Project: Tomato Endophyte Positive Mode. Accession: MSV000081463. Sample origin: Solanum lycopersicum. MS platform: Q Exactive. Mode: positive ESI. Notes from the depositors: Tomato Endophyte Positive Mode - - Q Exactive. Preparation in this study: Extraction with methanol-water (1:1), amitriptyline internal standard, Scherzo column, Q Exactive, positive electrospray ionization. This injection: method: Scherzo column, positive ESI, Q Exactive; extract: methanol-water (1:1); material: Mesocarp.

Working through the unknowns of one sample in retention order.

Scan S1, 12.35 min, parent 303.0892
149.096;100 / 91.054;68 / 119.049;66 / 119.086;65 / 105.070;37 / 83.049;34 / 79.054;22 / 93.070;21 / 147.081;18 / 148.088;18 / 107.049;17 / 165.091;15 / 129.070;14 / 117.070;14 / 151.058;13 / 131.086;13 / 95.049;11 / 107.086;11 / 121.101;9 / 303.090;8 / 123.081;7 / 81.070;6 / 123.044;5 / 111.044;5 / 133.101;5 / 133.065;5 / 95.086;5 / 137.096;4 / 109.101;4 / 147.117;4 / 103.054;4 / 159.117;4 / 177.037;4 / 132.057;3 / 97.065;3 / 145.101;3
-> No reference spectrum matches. Tentative formulas, best first: C13H19O6S+, score 0.80; C16H16ClN2O2+, score 0.18. If right, neutral C13H18O6S, [M+H]+. Assuming C13H19O6S+: assigned ions: 165.091 C10H13O2+, 151.058 C9H11S+, 149.096 C10H13O+, 147.117 C11H15+, 147.081 C10H11O+, 137.096 C9H13O+, 133.101 C10H13+, 133.065 C9H9O+, 131.086 C10H11+, 129.070 C10H9+, 123.081 C8H11O+, 123.044 C7H7O2+, 121.101 C9H13+, 119.086 C9H11+, 119.049 C8H7O+, 117.070 C9H9+, 111.044 C6H7O2+, 109.101 C8H13+, 107.086 C8H11+, 107.049 C7H7O+, 105.070 C8H9+, 95.086 C7H11+, 95.049 C6H7O+, 93.070 C7H9+, 91.054 C7H7+, 83.049 C5H7O+, 81.070 C6H9+, 79.054 C6H7+.

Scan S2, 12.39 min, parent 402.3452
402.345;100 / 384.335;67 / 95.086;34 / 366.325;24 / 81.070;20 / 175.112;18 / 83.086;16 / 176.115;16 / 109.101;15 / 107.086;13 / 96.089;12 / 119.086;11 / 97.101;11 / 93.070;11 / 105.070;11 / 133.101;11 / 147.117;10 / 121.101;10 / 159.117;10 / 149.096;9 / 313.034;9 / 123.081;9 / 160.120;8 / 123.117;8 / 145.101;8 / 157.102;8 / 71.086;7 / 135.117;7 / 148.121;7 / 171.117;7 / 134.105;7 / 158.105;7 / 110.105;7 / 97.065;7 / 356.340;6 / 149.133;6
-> C27H45O2+; most likely C27H44O2 as [M+H]+. No structure assigned. Class: Steroids and steroid derivatives. The selected precursor is its M+1 isotope peak. (p = 0.81)

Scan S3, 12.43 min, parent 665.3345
559.272;100 C35H35N4O3+ / 619.293;89 C37H39N4O5+ / 665.334;54 precursor / 473.235;18 / 503.245;15 / 587.267;14 C36H35N4O4+ / 549.288;12 C34H37N4O3+ / 485.235;10 / 299.055;7 C16H11O6+ / 459.212;7 C36H27+ / 429.212;4 C22H29N4O5+ / 421.240;4 / 515.243;4 / 519.115;4 / 444.231;4 / 458.247;4 / 472.224;4 / 443.222;3 / 531.240;3 / 486.241;3 / 476.221;3 / 430.217;3 / 513.231;2 / 415.192;2 / 460.228;2
-> C39H45N4O6+; most likely C39H44N4O6 as [M+H]+. No structure assigned. Class: Tetrapyrroles and derivatives. (p = 0.86)

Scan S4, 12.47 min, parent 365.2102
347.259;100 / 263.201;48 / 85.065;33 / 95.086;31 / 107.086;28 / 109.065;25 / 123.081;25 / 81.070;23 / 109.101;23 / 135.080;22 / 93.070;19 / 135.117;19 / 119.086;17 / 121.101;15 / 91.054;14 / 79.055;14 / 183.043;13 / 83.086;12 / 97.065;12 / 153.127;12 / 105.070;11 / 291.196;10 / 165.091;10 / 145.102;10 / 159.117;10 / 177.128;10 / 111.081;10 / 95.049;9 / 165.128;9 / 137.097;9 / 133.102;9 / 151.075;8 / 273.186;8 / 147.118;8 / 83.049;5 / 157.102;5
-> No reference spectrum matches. Formula: undetermined. Fragments with one fitting formula: 165.128 C11H17O+, 159.117 C12H15+, 157.102 C12H13+, 147.118 C11H15+, 145.102 C11H13+, 137.097 C9H13O+, 135.117 C10H15+, 133.102 C10H13+, 123.081 C8H11O+, 121.101 C9H13+, 119.086 C9H11+, 111.081 C7H11O+, 109.101 C8H13+, 109.065 C7H9O+, 107.086 C8H11+, 105.070 C8H9+, 97.065 C6H9O+, 95.086 C7H11+, 95.049 C6H7O+, 93.070 C7H9+, 91.054 C7H7+, 85.065 C5H9O+, 83.086 C6H11+, 83.049 C5H7O+, 81.070 C6H9+, 79.055 C6H7+.

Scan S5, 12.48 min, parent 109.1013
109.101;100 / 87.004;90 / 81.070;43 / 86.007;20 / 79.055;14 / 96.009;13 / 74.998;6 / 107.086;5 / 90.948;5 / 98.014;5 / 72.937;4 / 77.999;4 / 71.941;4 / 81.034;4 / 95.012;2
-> Composition C8H13+; not identified further.

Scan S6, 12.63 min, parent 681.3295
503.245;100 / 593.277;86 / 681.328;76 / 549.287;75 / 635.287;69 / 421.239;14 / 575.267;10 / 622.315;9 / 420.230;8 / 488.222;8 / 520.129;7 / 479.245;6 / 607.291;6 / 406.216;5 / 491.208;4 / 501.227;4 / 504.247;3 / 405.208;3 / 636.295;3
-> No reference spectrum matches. Tentative formulas, best first: C38H49O11+, score 0.27. Losses from the precursor: C2H6O to 635.287, C5H8O4 to 549.287.

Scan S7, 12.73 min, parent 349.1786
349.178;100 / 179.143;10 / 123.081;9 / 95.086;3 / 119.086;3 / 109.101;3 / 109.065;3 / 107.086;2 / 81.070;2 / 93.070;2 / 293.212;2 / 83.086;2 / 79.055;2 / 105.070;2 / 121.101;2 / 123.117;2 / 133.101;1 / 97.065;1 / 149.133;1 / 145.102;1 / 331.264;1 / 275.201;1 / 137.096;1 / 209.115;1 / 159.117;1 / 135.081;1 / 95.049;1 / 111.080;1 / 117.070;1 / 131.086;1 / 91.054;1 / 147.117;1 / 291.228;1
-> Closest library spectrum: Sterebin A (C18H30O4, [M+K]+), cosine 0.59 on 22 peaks; too weak to name it. Tentative formulas, best first: C23H25O3+, score 0.28; C16H30O6P+, score 0.20. Fragments with one fitting formula: 159.117 C12H15+, 149.133 C11H17+, 147.117 C11H15+, 145.102 C11H13+, 135.081 C9H11O+, 133.101 C10H13+, 131.086 C10H11+, 123.117 C9H15+, 123.081 C8H11O+, 121.101 C9H13+, 119.086 C9H11+, 117.070 C9H9+, 109.101 C8H13+, 107.086 C8H11+, 105.070 C8H9+, 97.065 C6H9O+, 95.086 C7H11+, 95.049 C6H7O+, 93.070 C7H9+, 91.054 C7H7+, 83.086 C6H11+, 81.070 C6H9+, 79.055 C6H7+.

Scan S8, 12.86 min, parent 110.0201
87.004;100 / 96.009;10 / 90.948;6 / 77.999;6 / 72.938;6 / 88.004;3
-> Probably not a sample metabolite as such: magnesium adduct ion, MgC2H4N3O+. (p = 0.92)
